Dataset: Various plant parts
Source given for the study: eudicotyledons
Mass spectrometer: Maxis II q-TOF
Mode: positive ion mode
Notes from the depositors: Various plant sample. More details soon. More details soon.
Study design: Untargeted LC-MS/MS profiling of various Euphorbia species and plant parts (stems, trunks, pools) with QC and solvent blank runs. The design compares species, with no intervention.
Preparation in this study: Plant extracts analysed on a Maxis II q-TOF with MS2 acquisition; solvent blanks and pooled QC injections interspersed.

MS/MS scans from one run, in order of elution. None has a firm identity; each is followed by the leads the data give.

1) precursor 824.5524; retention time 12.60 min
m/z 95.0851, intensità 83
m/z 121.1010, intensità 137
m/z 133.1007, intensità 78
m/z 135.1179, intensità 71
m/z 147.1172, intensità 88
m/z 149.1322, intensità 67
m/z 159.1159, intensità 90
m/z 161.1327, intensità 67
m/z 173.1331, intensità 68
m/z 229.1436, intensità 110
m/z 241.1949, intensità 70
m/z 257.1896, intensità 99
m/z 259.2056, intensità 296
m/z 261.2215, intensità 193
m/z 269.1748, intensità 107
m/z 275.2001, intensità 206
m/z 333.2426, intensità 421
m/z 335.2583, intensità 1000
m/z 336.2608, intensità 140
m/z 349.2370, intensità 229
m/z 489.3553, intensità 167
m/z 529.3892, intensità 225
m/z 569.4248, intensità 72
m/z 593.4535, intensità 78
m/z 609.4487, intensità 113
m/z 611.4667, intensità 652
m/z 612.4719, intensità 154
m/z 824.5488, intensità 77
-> Small ions: 149.1322 C11H17+, 95.0851 C7H11+.

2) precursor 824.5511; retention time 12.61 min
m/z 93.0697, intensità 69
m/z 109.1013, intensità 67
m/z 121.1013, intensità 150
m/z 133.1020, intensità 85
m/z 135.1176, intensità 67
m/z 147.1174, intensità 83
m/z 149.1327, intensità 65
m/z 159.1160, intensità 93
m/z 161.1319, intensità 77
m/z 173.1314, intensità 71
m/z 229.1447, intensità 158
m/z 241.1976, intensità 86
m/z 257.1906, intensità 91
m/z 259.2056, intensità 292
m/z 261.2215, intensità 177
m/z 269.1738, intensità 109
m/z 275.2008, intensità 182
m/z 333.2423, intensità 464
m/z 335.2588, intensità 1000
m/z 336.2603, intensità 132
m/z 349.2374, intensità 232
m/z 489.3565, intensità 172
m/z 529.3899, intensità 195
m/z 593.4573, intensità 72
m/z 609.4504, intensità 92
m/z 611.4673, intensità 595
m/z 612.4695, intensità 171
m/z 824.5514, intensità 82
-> Small ions: 173.1314 C13H17+, 149.1327 C11H17+, 109.1013 C8H13+, 93.0697 C7H9+.

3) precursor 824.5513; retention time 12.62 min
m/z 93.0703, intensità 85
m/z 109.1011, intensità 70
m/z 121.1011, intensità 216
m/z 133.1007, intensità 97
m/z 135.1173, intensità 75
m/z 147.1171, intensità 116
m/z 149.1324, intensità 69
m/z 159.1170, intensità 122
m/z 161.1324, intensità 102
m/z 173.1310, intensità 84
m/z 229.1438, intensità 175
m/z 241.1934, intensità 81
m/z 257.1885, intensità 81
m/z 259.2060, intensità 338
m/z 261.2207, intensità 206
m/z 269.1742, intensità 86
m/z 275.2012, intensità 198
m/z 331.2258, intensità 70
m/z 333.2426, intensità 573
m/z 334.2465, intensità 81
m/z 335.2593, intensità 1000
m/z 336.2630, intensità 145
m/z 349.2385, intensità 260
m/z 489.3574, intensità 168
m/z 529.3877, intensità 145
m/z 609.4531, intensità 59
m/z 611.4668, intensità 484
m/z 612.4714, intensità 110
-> Small ions: 149.1324 C11H17+, 109.1011 C8H13+, 93.0703 C7H9+.

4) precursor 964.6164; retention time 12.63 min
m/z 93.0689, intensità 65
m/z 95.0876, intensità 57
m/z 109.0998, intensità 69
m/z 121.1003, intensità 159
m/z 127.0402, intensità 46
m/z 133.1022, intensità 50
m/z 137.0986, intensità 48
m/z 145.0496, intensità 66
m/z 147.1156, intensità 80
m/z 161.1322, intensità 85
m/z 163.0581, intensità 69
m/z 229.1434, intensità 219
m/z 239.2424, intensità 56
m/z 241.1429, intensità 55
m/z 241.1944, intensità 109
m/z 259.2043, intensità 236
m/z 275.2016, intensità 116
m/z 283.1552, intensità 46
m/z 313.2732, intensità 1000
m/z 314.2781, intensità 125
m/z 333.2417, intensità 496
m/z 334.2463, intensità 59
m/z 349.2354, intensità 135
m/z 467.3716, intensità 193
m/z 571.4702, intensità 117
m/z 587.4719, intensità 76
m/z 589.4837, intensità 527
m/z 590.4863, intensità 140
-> Small ions: 93.0689 C7H9+.

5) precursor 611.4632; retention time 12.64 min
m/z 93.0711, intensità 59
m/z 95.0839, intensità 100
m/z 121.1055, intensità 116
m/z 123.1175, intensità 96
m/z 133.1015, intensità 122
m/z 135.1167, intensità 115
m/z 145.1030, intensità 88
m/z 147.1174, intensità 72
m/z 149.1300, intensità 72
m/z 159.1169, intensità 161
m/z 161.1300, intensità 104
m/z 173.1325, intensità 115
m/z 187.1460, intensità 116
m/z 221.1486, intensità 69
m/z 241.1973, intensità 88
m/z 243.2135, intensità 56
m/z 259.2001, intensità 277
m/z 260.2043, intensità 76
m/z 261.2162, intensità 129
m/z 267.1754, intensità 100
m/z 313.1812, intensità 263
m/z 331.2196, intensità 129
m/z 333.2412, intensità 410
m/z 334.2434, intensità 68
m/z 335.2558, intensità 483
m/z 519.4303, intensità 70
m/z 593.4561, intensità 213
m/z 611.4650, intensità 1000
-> Tentative composition C39H63O5+. A better scan would help confirm this.

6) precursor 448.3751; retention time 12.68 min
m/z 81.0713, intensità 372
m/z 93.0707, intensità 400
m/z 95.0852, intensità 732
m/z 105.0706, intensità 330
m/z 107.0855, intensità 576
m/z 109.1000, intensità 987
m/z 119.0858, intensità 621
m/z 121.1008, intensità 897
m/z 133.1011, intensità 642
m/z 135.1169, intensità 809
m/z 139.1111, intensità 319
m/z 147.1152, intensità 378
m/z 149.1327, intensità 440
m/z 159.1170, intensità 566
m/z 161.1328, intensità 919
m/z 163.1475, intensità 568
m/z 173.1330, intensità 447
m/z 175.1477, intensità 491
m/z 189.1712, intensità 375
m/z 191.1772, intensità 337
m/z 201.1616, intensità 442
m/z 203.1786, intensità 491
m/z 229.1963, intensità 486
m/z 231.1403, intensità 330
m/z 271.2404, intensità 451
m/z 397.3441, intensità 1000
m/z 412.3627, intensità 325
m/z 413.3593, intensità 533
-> Ion formula C28H50NO3+; adduct and structure open. Likely class: Steroids and steroid derivatives.
Assigned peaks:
  271.2404 C20H31+
  203.1786 C15H23+
  175.1477 C13H19+
  173.1330 C13H17+
  163.1475 C12H19+
  149.1327 C11H17+
  139.1111 C9H15O+
  119.0858 C9H11+
  109.1000 C8H13+
  107.0855 C8H11+
  95.0852 C7H11+

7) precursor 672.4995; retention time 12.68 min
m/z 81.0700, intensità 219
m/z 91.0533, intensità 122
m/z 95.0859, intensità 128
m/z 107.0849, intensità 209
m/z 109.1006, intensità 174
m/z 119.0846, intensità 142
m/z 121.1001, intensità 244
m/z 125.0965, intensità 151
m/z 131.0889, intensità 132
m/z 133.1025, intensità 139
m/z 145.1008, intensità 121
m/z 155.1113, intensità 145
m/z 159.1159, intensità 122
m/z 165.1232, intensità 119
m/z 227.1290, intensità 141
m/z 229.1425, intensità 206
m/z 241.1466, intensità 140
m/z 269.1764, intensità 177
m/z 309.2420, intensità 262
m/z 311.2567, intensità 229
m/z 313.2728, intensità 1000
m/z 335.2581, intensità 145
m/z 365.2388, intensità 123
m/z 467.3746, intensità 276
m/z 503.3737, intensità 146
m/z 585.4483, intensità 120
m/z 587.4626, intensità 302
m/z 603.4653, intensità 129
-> Ranked ion formulas (unconfirmed): C37H70NO9+, score 0.51. Assuming C37H70NO9+: assigned ions: 467.3746 C28H51O5+, 335.2581 C21H35O3+, 313.2728 C19H37O3+, 311.2567 C19H35O3+, 309.2420 C19H33O3+, 229.1425 C12H21O4+, 125.0965 C8H13O+, 119.0846 C9H11+, 109.1006 C8H13+, 107.0849 C8H11+, 95.0859 C7H11+, 91.0533 C7H7+, 81.0700 C6H9+.

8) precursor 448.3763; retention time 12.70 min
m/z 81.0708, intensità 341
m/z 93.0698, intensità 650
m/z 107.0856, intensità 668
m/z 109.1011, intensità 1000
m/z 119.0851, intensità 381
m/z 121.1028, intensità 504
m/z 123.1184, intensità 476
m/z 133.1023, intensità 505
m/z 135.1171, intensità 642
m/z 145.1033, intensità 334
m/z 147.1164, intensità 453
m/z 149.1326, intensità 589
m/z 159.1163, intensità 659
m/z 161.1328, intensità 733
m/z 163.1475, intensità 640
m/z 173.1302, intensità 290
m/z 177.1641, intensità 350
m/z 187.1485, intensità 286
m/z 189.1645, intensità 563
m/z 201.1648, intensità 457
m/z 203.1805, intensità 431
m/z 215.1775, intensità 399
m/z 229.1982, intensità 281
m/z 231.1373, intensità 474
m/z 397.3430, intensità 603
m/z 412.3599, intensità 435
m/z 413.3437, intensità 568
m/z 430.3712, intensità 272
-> Tentative composition C28H50NO3+.

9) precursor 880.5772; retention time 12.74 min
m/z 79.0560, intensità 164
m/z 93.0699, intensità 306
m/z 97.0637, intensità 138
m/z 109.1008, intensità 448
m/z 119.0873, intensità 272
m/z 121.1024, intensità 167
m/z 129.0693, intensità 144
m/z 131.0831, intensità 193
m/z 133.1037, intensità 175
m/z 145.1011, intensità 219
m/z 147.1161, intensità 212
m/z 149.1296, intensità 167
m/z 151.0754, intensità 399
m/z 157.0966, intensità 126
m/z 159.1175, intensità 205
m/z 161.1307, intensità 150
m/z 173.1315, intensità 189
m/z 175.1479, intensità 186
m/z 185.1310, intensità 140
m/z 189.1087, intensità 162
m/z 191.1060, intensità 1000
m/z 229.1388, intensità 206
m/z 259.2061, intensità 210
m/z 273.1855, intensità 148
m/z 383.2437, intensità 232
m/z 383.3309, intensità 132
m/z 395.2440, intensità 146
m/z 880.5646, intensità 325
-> Small ions: 173.1315 C13H17+, 129.0693 C10H9+, 109.1008 C8H13+, 93.0699 C7H9+.

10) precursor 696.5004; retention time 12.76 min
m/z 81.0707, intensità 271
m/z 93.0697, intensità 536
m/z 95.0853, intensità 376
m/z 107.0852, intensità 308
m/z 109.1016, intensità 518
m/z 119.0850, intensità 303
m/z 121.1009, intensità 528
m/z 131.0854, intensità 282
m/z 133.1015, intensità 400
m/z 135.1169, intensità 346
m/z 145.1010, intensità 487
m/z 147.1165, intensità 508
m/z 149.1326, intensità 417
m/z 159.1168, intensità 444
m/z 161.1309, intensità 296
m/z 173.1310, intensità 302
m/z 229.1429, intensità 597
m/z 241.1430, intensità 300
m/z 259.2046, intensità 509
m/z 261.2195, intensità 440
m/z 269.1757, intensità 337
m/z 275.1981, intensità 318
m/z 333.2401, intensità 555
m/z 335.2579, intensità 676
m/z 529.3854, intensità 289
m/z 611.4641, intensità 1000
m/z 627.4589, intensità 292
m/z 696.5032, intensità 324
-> Ranked ion formulas (unconfirmed): C39H70NO9+, score 0.50. The first would be C39H69NO9 as [M+H]+. Assuming C39H70NO9+: peaks explained: 335.2579 C21H35O3+, 333.2401 C21H33O3+, 275.1981 C18H27O2+, 269.1757 C15H25O4+, 261.2195 C18H29O+, 259.2046 C18H27O+, 241.1430 C13H21O4+, 229.1429 C12H21O4+, 173.1310 C13H17+, 149.1326 C11H17+, 131.0854 C10H11+, 119.0850 C9H11+, 109.1016 C8H13+, 107.0852 C8H11+, 95.0853 C7H11+, 93.0697 C7H9+.

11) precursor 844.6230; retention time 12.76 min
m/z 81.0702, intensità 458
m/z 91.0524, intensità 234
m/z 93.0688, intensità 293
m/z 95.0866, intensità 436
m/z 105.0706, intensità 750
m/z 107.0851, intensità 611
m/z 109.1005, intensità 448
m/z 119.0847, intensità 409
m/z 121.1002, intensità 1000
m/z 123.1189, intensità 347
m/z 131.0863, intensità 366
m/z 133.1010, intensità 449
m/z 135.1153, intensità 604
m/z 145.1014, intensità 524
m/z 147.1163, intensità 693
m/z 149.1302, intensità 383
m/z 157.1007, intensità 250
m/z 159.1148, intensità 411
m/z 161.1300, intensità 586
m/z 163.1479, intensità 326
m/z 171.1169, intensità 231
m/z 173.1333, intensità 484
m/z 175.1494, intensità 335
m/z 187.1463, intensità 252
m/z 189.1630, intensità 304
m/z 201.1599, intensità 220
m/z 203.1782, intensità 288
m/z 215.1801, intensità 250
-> Small ions: 171.1169 C13H15+, 163.1479 C12H19+, 157.1007 C12H13+, 119.0847 C9H11+, 109.1005 C8H13+, 107.0851 C8H11+, 93.0688 C7H9+, 81.0702 C6H9+.

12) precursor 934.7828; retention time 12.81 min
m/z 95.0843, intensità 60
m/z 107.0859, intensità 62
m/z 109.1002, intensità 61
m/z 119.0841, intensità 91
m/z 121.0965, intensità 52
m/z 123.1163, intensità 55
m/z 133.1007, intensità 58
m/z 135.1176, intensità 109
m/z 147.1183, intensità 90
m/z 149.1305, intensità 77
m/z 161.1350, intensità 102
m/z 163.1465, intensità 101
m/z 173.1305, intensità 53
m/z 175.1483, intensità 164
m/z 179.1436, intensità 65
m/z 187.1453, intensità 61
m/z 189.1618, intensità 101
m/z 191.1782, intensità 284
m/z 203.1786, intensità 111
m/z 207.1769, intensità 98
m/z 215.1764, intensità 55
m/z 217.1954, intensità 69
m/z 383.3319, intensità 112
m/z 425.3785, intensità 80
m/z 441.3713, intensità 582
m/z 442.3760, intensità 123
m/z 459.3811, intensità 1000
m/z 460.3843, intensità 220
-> Small ions: 123.1163 C9H15+, 109.1002 C8H13+, 107.0859 C8H11+.

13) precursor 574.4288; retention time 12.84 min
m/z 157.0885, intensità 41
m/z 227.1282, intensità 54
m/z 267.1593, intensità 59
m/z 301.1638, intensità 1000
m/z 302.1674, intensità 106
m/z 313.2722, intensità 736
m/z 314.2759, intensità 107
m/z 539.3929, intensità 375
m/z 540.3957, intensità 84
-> Tentative composition C31H60NO8+.
Assigned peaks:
  539.3929 C31H55O7+ (loss of H2O + NH3)
  313.2722 C19H37O3+
  301.1638 C15H25O6+
  267.1593 C15H23O4+
  227.1282 C12H19O4+

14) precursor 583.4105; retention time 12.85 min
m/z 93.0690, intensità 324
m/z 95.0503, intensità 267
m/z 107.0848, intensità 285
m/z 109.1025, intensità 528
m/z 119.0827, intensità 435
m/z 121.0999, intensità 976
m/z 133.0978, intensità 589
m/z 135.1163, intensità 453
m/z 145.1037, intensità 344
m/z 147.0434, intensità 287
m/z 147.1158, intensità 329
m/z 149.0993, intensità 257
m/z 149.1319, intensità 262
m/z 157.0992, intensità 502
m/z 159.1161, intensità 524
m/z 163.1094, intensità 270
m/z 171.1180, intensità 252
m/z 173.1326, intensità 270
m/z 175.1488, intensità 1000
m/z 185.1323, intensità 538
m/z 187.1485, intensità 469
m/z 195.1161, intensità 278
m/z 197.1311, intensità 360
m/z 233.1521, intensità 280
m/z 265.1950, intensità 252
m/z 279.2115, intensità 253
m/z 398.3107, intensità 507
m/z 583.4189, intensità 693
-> Small ions: 173.1326 C13H17+, 149.1319 C11H17+, 107.0848 C8H11+, 93.0690 C7H9+.

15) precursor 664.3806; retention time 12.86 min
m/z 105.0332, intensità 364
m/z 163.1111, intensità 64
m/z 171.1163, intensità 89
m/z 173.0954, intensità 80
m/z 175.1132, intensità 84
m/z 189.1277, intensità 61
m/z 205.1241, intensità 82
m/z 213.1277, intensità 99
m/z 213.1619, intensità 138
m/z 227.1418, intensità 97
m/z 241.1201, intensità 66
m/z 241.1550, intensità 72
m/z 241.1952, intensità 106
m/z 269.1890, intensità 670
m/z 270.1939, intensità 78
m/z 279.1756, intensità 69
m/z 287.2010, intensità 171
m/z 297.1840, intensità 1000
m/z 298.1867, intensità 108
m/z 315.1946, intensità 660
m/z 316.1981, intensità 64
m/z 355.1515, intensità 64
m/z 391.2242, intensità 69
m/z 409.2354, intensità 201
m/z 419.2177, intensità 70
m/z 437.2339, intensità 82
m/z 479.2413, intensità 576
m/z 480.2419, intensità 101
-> Tentative composition C39H54NO8+. Another ion of the same compound would help confirm this.
Assigned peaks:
  479.2413 C29H35O6+
  409.2354 C26H33O4+
  391.2242 C26H31O3+
  355.1515 C21H23O5+
  315.1946 C20H27O3+
  297.1840 C20H25O2+
  287.2010 C19H27O2+
  269.1890 C19H25O+
  241.1952 C18H25+
  227.1418 C16H19O+
  213.1619 C16H21+
  213.1277 C15H17O+
  189.1277 C13H17O+
  173.0954 C12H13O+
  171.1163 C13H15+
  163.1111 C11H15O+
  105.0332 C7H5O+

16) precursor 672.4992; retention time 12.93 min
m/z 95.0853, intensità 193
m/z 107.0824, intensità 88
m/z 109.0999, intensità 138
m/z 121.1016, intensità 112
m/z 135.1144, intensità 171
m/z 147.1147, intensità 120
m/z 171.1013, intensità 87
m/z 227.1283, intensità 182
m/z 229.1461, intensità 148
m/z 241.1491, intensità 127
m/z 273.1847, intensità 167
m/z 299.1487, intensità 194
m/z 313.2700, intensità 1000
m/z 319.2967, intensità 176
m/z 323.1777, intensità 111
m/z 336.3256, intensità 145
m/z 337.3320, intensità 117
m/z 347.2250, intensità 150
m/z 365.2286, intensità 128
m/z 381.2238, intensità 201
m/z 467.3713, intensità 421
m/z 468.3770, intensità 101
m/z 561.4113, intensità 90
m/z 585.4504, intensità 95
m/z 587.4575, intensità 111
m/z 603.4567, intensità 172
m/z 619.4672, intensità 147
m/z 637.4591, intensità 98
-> Small ions: 95.0853 C7H11+.

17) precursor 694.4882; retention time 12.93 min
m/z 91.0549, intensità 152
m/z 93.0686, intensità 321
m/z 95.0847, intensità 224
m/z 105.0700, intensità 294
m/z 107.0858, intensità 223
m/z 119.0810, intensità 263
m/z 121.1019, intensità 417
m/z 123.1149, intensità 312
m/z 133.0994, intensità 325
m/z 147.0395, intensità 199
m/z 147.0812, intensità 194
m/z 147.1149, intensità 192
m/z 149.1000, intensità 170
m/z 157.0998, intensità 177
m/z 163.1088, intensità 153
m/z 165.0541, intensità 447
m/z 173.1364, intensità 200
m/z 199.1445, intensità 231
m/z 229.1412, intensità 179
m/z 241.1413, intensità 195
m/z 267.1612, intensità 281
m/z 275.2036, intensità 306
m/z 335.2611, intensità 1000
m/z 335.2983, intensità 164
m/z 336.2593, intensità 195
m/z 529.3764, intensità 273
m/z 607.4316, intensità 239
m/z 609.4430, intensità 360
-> Small ions: 119.0810 C4H11N2O2+, 107.0858 C8H11+, 105.0700 C8H9+, 95.0847 C7H11+, 91.0549 C7H7+. Possible markers: 91.0549 (benzyl or tropylium).

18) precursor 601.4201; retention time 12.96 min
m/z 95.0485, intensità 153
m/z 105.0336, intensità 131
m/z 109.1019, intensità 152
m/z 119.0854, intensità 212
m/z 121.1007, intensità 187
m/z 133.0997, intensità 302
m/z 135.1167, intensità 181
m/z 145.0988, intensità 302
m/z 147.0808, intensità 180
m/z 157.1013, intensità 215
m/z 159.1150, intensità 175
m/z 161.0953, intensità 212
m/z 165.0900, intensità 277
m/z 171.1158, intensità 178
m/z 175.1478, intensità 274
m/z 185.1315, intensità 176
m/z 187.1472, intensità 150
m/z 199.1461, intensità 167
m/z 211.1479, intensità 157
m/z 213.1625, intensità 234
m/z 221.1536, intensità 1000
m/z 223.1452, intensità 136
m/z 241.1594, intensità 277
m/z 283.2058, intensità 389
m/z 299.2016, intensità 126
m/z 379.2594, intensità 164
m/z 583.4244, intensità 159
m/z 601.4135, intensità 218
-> Tentative composition C40H57O4+.
Assigned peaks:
  283.2058 C20H27O+
  241.1594 C17H21O+
  221.1536 C14H21O2+
  213.1625 C16H21+
  211.1479 C16H19+
  187.1472 C14H19+
  185.1315 C14H17+
  175.1478 C13H19+
  171.1158 C13H15+
  165.0900 C10H13O2+
  161.0953 C11H13O+
  157.1013 C12H13+
  147.0808 C10H11O+
  119.0854 C9H11+
  105.0336 C7H5O+
  95.0485 C6H7O+

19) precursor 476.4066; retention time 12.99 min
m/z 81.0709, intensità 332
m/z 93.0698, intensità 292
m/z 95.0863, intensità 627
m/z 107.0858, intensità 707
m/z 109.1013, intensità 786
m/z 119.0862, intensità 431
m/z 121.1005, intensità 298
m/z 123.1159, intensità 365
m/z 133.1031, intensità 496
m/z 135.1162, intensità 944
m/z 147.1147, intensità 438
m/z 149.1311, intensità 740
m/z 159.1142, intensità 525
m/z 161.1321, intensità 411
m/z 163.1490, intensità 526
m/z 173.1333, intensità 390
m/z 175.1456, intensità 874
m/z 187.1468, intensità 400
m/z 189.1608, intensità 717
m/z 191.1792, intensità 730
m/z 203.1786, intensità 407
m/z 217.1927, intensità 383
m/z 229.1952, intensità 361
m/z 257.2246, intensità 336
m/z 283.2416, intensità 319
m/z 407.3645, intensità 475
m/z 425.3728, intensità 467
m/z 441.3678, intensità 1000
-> Ion formula C30H54NO3+; adduct and structure open. A better scan would help confirm this.
